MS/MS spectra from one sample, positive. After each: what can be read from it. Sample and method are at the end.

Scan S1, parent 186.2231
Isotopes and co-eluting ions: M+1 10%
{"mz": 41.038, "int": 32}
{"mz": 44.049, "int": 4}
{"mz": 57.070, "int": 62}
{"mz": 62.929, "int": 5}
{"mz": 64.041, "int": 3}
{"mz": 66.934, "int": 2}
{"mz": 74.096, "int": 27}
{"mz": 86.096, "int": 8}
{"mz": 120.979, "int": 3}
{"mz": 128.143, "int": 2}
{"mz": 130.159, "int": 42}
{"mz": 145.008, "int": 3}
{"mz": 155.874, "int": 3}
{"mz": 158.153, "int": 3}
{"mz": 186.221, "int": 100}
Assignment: By mass alone: 130.159 C8H20N+, 86.096 C5H12N+, 74.096 C4H12N+, 57.070 C4H9+, 44.049 C2H6N+. It comes off at 13.7 min. Collision energy 35.

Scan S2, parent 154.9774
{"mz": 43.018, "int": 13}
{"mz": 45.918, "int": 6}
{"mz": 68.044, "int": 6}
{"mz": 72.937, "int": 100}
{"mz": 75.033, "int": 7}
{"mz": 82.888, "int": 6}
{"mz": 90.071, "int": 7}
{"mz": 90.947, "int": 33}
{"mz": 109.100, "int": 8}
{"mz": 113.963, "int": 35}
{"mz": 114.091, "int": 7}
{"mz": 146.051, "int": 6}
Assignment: Reads as inorganic or metal-containing ion. It comes off at 14.4 min. Collision energy 35.

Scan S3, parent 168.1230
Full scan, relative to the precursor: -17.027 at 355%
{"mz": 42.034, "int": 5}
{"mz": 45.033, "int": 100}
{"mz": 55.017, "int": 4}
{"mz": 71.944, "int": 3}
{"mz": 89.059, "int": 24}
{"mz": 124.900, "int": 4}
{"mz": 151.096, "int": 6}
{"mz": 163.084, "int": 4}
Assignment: Tentatively Triethylene glycol, OCCOCCOCCO or a related isomer (C6H14O4, [M+NH4]+). It comes off at 15.0 min. Collision energy 35.
Fragment ions: m/z 151.096 C6H15O4+ loss of NH3; m/z 89.059 C4H9O2+ loss of C2H9NO2; m/z 45.033 C2H5O+ loss of C4H13NO3
Possible structures for C6H14O4 [M+NH4]+ (probability): Triethylene glycol, OCCOCCOCCO (0.46); none of these (0.54)

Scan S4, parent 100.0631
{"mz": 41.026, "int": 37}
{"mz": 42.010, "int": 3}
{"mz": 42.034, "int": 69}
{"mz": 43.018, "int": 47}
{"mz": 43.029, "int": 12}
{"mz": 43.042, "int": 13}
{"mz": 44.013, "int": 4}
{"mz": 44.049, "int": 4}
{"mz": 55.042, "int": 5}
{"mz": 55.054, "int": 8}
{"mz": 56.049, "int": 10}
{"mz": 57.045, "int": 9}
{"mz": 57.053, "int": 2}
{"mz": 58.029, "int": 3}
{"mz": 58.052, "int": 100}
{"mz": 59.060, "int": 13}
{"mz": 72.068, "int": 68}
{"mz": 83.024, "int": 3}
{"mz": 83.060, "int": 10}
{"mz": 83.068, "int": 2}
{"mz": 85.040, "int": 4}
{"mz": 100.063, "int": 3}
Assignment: Losses from the precursor: CO to 72.068, C2H2O to 58.052. By mass alone: 83.060 C4H7N2+, 59.060 C2H7N2+, 57.045 C2H5N2+, 56.049 C3H6N+, 55.054 C4H7+, 43.018 C2H3O+, 42.034 C2H4N+. The spectrum may be mixed. It comes off at 15.3 min. Collision energy 35.

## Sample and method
Source: Homo sapiens
Mass spectrometer: Thermo Orbitrap Fusion Lumos Tribrid
Treatment: rapamycin (mTOR inhibitor)
Material: CAR-T cells
Method: HILIC positive mode
Health: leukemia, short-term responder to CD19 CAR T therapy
Sample: outcome: Short term responders
Study: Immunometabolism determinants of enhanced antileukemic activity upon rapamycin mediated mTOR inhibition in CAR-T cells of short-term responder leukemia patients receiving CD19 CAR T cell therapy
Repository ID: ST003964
